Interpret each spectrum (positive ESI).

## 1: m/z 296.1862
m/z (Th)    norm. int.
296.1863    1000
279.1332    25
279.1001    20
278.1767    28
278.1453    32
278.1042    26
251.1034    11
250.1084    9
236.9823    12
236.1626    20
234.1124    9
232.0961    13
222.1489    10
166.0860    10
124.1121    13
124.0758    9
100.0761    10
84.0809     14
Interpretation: Mass differences fit H2O to 278.1767. Ion formula probably C16H26NO4+. This scan alone may not settle the call. tR 0.7 min.

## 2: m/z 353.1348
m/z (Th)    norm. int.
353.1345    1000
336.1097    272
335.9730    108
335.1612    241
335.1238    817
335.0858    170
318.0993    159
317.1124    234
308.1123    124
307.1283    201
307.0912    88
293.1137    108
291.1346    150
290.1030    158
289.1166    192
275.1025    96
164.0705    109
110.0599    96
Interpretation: Mass differences fit H2O to 335.1238, CH3NO to 308.1123, CH2O2 to 307.1283, C2H4O2 to 293.1137. Peaks explained: 335.1238 C16H19N2O6+, 317.1124 C16H17N2O5+. Ion formula probably C16H21N2O7+. Confidence 0.60. tR 0.7 min.

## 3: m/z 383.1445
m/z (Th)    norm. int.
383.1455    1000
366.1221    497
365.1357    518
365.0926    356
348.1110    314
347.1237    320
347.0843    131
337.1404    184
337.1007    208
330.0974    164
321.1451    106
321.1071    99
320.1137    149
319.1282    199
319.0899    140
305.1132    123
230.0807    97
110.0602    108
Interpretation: Mass differences fit 2 H2O to 347.1237, CH2O2 + H2O to 319.1282. Main product ions: 365.1357 C17H21N2O7+, 347.1237 C17H19N2O6+, 337.1404 C16H21N2O6+, 330.0974 C17H16NO6+, 320.1137 C16H18NO6+, 319.1282 C16H19N2O5+. Ion formula probably C17H23N2O8+. Confidence 0.65. tR 1.7 min.

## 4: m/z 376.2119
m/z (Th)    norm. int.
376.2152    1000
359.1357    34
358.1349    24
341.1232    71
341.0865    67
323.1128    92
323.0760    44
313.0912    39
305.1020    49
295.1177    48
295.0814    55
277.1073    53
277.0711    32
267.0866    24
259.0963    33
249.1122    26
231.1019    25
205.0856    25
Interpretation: Formula: undetermined. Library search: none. tR 2.5 min.

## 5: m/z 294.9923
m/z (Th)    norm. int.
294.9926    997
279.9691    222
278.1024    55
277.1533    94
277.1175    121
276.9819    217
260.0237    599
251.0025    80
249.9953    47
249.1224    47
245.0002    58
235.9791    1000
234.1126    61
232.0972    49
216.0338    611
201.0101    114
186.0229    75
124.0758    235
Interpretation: Mass differences fit H2O to 276.9819. Main product ions: 276.9819 C14H7Cl2O2+, 251.0025 C13H9Cl2O+, 245.0002 C13H6ClO3+, 201.0101 C12H6ClO+. Ion formula probably C14H9Cl2O3+. Confidence 0.53. tR 3.4 min.

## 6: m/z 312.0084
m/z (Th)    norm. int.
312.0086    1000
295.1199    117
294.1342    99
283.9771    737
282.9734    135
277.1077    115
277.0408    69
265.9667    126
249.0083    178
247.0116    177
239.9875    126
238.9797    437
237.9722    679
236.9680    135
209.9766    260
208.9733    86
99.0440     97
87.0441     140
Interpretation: Mass differences fit C2H4 to 283.9771, C2H6O to 265.9667. By mass alone: 99.0440 C5H7O2+, 87.0441 C4H7O2+. Formula: undetermined. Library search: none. tR 4.1 min.

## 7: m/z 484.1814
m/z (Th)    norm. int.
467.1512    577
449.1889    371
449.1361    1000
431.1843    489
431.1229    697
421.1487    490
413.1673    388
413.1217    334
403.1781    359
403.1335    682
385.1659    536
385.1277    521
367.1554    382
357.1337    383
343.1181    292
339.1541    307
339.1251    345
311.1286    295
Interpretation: Fragments: 421.1487 C21H25O9+, 385.1277 C21H21O7+. Ion formula probably C22H30NO11+. Confidence 0.88. tR 4.6 min.

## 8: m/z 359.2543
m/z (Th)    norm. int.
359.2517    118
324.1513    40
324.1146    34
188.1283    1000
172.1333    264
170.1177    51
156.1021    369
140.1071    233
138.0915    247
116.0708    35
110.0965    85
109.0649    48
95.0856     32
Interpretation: Ion formula probably C18H35N2O5+. This scan alone may not settle the call. Confidence 0.81. tR 4.6 min.

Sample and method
Source given for the study: environmental samples
Mass spectrometer: Q Exactive
Study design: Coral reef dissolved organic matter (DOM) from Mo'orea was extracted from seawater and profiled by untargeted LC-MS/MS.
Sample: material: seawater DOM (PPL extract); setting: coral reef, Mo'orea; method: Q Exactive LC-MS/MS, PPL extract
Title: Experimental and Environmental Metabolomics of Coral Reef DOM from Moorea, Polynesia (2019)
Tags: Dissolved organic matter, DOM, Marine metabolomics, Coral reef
